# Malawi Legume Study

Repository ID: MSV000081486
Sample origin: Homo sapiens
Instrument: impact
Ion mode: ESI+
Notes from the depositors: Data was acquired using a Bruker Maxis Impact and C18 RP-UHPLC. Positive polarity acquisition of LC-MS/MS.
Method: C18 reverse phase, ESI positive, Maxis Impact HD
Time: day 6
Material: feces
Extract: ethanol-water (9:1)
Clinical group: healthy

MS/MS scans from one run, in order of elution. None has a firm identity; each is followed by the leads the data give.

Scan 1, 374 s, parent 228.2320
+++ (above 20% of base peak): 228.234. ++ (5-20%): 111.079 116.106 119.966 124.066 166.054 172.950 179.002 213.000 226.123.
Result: Tentative composition C14H30NO+. A better scan would help confirm this.

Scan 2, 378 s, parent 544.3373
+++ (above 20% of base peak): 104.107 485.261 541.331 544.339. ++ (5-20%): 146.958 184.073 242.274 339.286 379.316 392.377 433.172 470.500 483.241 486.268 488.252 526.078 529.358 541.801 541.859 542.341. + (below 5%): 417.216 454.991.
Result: Likely the lipid LPC 18:1 (C26H52NO7P, [M+Na]+). (p = 0.74).
Peak assignments: 544.339 = precursor | 485.261 = C23H43NaO7P+ (loss of C3H9N) | 379.316 = C22H44NaO3+ | 339.286 = C19H40NaO3+ | 104.107 = C5H14NO+

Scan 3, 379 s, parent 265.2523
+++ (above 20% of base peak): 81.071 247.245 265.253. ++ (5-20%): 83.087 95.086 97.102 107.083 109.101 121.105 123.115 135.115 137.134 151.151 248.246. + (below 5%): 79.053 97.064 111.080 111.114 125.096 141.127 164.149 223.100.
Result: The ion is C18H33O+.

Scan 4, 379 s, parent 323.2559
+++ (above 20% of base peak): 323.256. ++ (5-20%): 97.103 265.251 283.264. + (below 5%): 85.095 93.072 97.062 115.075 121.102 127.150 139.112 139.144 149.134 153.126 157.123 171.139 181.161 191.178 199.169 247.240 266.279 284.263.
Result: Tentative composition C18H36NaO3+. (p = 0.85).
Peak assignments: 323.256 = precursor | 283.264 = C18H35O2+ (loss of HNaO) | 199.169 = C12H23O2+ | 171.139 = C10H19O2+ | 157.123 = C9H17O2+ | 153.126 = C8H18NaO+ | 139.112 = C9H15O+ | 121.102 = C9H13+ | 115.075 = C6H11O2+ | 97.062 = C4H10NaO+

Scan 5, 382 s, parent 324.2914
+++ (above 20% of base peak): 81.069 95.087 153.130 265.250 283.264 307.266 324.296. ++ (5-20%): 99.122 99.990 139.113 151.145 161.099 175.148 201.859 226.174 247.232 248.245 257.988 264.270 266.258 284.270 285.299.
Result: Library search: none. No confident formula. Mass differences fit NH3 to 307.266, C2H4O2 to 264.270. Small ions: 139.113 C9H15O+, 95.087 C7H11+.

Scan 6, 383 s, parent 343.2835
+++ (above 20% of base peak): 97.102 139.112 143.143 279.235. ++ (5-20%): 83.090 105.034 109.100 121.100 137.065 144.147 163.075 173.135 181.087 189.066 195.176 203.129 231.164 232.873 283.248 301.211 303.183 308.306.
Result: Tentative composition C20H39O4+. (p = 0.76).
Peak assignments: 203.129 = C10H19O4+ | 195.176 = C13H23O+ | 143.143 = C9H19O+ | 139.112 = C9H15O+ | 109.100 = C8H13+ | 105.034 = C7H5O+ | 97.102 = C7H13+
Ranked candidates for C20H38O4 [M+H]+: MEDICA 16, CC(C)(CCCCCCCCCCC(C)(C)CC(=O)O)CC(=O)O: 0.07 | 18-ethoxy-18-oxooctadecanoic acid, CCOC(=O)CCCCCCCCCCCCCCCCC(=O)O: 0.05 | 10-decoxy-10-oxodecanoic acid, CCCCCCCCCCOC(=O)CCCCCCCCC(=O)O: 0.04 | other: 0.84

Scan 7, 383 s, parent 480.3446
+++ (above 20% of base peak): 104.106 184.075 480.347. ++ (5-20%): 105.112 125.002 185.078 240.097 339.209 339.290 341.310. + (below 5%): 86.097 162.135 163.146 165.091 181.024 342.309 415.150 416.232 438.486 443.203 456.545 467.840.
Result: Ion C24H51NO6P+, likely [M+H]+ of C24H50NO6P; structure open.

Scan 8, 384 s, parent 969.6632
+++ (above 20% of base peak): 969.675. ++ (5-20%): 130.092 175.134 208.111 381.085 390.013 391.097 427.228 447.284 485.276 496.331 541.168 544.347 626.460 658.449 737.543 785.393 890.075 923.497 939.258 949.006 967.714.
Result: Tentative composition C48H98NaO17+. This ion alone may not settle the call.
